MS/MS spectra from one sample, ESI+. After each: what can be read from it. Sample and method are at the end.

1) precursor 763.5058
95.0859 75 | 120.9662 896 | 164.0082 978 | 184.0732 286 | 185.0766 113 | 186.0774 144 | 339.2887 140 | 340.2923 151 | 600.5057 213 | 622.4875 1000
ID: Ion formula probably C41H74NNaO8P+. What was isolated is the M+1 isotope of that ion. Estimated probability 0.75. RT 1348 s.

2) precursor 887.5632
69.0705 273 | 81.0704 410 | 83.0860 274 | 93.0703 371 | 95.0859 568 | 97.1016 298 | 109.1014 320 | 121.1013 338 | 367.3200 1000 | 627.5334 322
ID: The ion is C47H84O13P+. Class: Glycerophospholipids. Estimated probability 0.98. RT 1352 s.
Peaks:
  121.1013 = C9H13+
  109.1014 = C8H13+
  97.1016 = C7H13+
  95.0859 = C7H11+
  93.0703 = C7H9+
  83.0860 = C6H11+
  81.0704 = C6H9+
  69.0705 = C5H9+

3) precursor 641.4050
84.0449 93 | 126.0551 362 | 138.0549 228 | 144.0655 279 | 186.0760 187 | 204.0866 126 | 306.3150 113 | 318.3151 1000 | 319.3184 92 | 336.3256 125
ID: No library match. No formula scored well. Fragments with one fitting formula: 144.0655 C6H10NO3+, 126.0551 C6H8NO2+, 84.0449 C4H6NO+. RT 1355 s.

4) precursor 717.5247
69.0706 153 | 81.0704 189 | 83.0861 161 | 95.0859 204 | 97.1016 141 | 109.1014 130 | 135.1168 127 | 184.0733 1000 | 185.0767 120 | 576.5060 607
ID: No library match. No formula scored well. Precursor loses C2H8NO4P to 576.5060. Fragments with one fitting formula: 135.1168 C10H15+, 109.1014 C8H13+, 97.1016 C7H13+, 95.0859 C7H11+, 83.0861 C6H11+, 81.0704 C6H9+, 69.0706 C5H9+. RT 1355 s.

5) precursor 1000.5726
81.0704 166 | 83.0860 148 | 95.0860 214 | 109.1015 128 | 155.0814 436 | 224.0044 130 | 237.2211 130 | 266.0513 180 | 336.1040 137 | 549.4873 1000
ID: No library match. No formula scored well. Fragments with one fitting formula: 109.1015 C8H13+, 95.0860 C7H11+, 83.0860 C6H11+, 81.0704 C6H9+. RT 1358 s.

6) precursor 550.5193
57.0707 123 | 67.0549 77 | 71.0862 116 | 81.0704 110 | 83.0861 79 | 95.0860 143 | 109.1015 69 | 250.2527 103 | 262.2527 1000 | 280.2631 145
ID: The ion is C35H68NO3+. RT 1358 s.

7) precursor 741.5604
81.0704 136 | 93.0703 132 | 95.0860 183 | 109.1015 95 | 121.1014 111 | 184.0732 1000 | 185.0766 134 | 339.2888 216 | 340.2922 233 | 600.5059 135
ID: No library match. No formula scored well. Fragments with one fitting formula: 121.1014 C9H13+, 109.1015 C8H13+, 95.0860 C7H11+, 93.0703 C7H9+, 81.0704 C6H9+. RT 1368 s.

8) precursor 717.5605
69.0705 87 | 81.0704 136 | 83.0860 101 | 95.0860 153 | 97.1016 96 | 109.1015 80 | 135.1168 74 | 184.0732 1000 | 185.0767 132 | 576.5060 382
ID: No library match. No formula scored well. Fragments with one fitting formula: 135.1168 C10H15+, 109.1015 C8H13+, 97.1016 C7H13+, 95.0860 C7H11+, 83.0860 C6H11+, 81.0704 C6H9+, 69.0705 C5H9+. RT 1368 s.

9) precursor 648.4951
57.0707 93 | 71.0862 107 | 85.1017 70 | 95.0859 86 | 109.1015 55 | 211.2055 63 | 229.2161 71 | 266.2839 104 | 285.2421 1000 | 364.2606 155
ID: The ion is C35H71NO7P+. RT 1371 s.

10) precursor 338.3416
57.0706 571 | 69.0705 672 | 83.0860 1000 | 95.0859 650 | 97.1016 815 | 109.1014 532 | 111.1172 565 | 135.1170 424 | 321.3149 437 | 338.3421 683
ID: C22H44NO+; most likely C22H43NO as [M+H]+. No structure assigned. Estimated probability 0.94. RT 1372 s.
Peaks:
  338.3421 = C22H44NO+ precursor
  135.1170 = C10H15+
  111.1172 = C8H15+
  109.1014 = C8H13+
  97.1016 = C7H13+
  95.0859 = C7H11+
  83.0860 = C6H11+
  69.0705 = C5H9+
  57.0706 = C4H9+

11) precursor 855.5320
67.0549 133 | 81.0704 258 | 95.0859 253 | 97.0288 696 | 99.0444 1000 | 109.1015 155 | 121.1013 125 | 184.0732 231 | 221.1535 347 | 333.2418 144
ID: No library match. No formula scored well. Fragments with one fitting formula: 121.1013 C9H13+, 109.1015 C8H13+, 99.0444 C5H7O2+, 97.0288 C5H5O2+, 95.0859 C7H11+, 81.0704 C6H9+, 67.0549 C5H7+. RT 1375 s.

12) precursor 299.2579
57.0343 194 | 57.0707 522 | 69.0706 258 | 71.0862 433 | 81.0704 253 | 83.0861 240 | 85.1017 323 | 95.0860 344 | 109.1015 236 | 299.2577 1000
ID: Likely the lipid MG 15:0 (C18H36O4, [M+H-H2O]+). Estimated probability 0.81. RT 1378 s.
Peaks:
  299.2577 = C18H35O3+ precursor
  109.1015 = C8H13+ loss of C10H22O3
  95.0860 = C7H11+
  85.1017 = C6H13+
  83.0861 = C6H11+
  81.0704 = C6H9+
  71.0862 = C5H11+
  69.0706 = C5H9+
  57.0707 = C4H9+
  57.0343 = C3H5O+

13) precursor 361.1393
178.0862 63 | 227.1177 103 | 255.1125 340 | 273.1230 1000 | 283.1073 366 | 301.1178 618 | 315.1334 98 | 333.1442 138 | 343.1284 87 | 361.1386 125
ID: C18H21N2O6+; most likely C18H20N2O6 as [M+H]+. No structure assigned. RT 1378 s.

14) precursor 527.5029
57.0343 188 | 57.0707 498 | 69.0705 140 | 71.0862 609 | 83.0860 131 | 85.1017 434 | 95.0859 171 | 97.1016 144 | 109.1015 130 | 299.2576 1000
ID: The ion is C33H67O4+. Class: Glycerolipids. Estimated probability 1.00. RT 1378 s.
Peaks:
  109.1015 = C8H13+
  97.1016 = C7H13+
  95.0859 = C7H11+
  85.1017 = C6H13+
  83.0860 = C6H11+
  71.0862 = C5H11+
  69.0705 = C5H9+
  57.0707 = C4H9+
  57.0343 = C3H5O+

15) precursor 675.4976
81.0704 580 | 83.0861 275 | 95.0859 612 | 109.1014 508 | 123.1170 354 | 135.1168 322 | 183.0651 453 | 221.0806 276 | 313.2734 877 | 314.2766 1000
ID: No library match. No formula scored well. Fragments with one fitting formula: 135.1168 C10H15+, 123.1170 C9H15+, 109.1014 C8H13+, 95.0859 C7H11+, 83.0861 C6H11+, 81.0704 C6H9+. RT 1385 s.

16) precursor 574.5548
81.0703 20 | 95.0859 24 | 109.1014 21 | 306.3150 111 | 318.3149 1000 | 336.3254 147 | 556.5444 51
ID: The ion is C38H72NO2+. RT 1388 s.

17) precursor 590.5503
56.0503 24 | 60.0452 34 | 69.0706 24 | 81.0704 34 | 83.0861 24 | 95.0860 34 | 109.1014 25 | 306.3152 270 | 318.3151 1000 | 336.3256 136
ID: The ion is C38H72NO3+. RT 1398 s.

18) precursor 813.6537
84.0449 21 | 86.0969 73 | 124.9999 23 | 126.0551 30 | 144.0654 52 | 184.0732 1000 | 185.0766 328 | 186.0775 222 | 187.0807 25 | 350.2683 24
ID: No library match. No formula scored well. Fragments with one fitting formula: 144.0654 C6H10NO3+, 86.0969 C5H12N+. RT 1401 s.

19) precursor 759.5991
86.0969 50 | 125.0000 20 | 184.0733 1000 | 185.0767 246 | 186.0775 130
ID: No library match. Ranked ion formulas (unconfirmed): C42H84N2O7P+ (91% of fragment height). RT 1404 s.

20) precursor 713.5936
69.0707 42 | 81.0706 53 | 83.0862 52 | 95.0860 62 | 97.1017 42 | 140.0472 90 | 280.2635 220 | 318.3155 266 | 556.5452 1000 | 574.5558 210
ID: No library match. No formula scored well. Fragments with one fitting formula: 95.0860 C7H11+, 83.0862 C6H11+, 81.0706 C6H9+. RT 1405 s.

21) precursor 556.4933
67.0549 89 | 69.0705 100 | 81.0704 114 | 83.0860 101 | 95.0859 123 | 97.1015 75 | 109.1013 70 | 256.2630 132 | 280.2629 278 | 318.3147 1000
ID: Ion formula probably C33H66NO5+. The call may need more than this one scan. RT 1408 s.

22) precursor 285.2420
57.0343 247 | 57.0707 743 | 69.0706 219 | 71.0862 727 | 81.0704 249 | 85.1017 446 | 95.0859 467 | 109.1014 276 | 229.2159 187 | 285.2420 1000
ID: C17H33O3+; most likely C17H34O4 as [M+H-H2O]+. No structure assigned. Class: Glycerolipids. Estimated probability 0.86. RT 1411 s.
Peaks:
  285.2420 = C17H33O3+ precursor
  109.1014 = C8H13+ loss of C9H20O3
  95.0859 = C7H11+ loss of C10H22O3
  85.1017 = C6H13+
  81.0704 = C6H9+
  71.0862 = C5H11+
  69.0706 = C5H9+
  57.0707 = C4H9+
  57.0343 = C3H5O+

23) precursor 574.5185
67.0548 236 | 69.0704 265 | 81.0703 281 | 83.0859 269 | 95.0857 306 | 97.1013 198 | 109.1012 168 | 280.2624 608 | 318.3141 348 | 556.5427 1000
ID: Ion formula probably C35H69NNaO3+. Another ion of the same compound would help confirm this. Estimated probability 0.51. RT 1411 s.
Peaks:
  318.3141 = C20H41NNa+
  280.2624 = C16H35NNaO+
  109.1012 = C8H13+
  97.1013 = C7H13+
  95.0857 = C7H11+
  83.0859 = C6H11+
  81.0703 = C6H9+
  69.0704 = C5H9+
  67.0548 = C5H7+

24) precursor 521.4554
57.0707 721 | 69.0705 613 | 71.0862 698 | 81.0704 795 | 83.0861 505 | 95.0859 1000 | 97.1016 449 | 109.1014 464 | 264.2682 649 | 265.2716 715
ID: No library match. No formula scored well. Fragments with one fitting formula: 109.1014 C8H13+, 97.1016 C7H13+, 95.0859 C7H11+, 83.0861 C6H11+, 81.0704 C6H9+, 71.0862 C5H11+, 69.0705 C5H9+. RT 1412 s.

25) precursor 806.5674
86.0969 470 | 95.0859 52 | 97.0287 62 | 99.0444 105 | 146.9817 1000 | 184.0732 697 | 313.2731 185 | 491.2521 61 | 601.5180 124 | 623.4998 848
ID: C44H82NNaO8P+; most likely C44H82NO8P as [M+Na]+. No structure assigned. Class: Glycerophospholipids. Estimated probability 0.80. RT 1414 s.
Peaks:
  601.5180 = C37H70NaO4+
  146.9817 = C2H5NaO4P+
  99.0444 = C5H7O2+
  97.0287 = C5H5O2+
  95.0859 = C7H11+
  86.0969 = C5H12N+

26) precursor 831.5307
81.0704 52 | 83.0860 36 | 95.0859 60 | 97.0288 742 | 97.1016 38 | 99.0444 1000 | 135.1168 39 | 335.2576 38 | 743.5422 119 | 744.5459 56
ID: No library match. No formula scored well. Fragments with one fitting formula: 99.0444 C5H7O2+, 97.0288 C5H5O2+, 95.0859 C7H11+, 81.0704 C6H9+. RT 1415 s.

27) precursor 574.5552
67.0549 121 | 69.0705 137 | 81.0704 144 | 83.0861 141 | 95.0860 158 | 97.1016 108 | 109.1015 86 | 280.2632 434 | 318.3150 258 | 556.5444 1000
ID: Ion formula probably C38H72NO2+. RT 1420 s.

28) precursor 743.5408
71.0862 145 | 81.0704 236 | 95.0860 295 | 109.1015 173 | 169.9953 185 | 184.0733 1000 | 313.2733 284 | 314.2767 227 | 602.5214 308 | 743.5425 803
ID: The ion is C41H77NO8P+. Class: Glycerophospholipids. What was isolated is the M+1 isotope of that ion. Estimated probability 0.97. RT 1421 s.

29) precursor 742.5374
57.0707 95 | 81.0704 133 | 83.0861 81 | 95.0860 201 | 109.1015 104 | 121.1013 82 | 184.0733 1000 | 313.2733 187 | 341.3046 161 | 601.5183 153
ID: The ion is C41H77NO8P+. Class: Glycerophospholipids. A better scan would help confirm this. Estimated probability 0.91. RT 1424 s.
Peaks:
  184.0733 = C5H15NO4P+
  121.1013 = C9H13+
  109.1015 = C8H13+
  95.0860 = C7H11+
  83.0861 = C6H11+
  81.0704 = C6H9+
  57.0707 = C4H9+

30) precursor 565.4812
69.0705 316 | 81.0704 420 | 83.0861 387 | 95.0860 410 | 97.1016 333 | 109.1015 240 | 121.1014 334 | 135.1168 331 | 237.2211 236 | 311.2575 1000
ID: The ion is C35H65O5+. Class: Glycerolipids. Estimated probability 0.97. RT 1424 s.
Peaks:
  237.2211 = C16H29O+
  135.1168 = C10H15+
  121.1014 = C9H13+
  109.1015 = C8H13+
  97.1016 = C7H13+
  95.0860 = C7H11+
  83.0861 = C6H11+
  81.0704 = C6H9+
  69.0705 = C5H9+

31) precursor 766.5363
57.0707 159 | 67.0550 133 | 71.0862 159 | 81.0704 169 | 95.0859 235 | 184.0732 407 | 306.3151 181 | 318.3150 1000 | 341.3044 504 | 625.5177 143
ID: The ion is C43H77NO8P+. Estimated probability 1.00. RT 1424 s.
Peaks:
  184.0732 = C5H15NO4P+
  95.0859 = C7H11+
  81.0704 = C6H9+
  71.0862 = C5H11+
  67.0550 = C5H7+
  57.0707 = C4H9+

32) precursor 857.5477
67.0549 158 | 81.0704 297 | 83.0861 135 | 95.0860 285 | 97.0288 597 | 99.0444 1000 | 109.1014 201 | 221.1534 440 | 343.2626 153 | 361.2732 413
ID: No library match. No formula scored well. Fragments with one fitting formula: 109.1014 C8H13+, 99.0444 C5H7O2+, 97.0288 C5H5O2+, 95.0860 C7H11+, 83.0861 C6H11+, 81.0704 C6H9+, 67.0549 C5H7+. RT 1424 s.

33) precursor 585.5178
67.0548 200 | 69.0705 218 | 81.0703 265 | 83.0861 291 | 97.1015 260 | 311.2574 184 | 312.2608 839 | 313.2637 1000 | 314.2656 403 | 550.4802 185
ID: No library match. No formula scored well. Fragments with one fitting formula: 97.1015 C7H13+, 83.0861 C6H11+, 81.0703 C6H9+, 69.0705 C5H9+, 67.0548 C5H7+. RT 1427 s.

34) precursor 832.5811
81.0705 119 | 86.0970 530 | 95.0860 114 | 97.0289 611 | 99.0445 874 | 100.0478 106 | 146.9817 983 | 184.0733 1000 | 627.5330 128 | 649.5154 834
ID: Ion formula probably C46H84NNaO8P+. Class: Glycerophospholipids. Estimated probability 0.58. RT 1428 s.
Peaks:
  627.5330 = C39H72NaO4+
  146.9817 = C2H5NaO4P+
  99.0445 = C5H7O2+
  97.0289 = C5H5O2+
  95.0860 = C7H11+
  86.0970 = C5H12N+
  81.0705 = C6H9+

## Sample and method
Source given for the study: Bathymodiolus antarcticus|1684310
Instrument: Q Exactive
Study design: Spatial metabolomics of deep-sea mussel gill tissue hosting intracellular symbiotic bacteria. The UPLC-MS/MS assay profiles gill filament extracts from several Bathymodiolus and related mussel species, alongside blanks.
Preparation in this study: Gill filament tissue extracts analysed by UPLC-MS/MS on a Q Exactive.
Material: gill filament
Dataset: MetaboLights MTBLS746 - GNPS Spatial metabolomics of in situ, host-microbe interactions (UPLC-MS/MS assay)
Tags: GNPS Metabolomics MetaboLights
MassIVE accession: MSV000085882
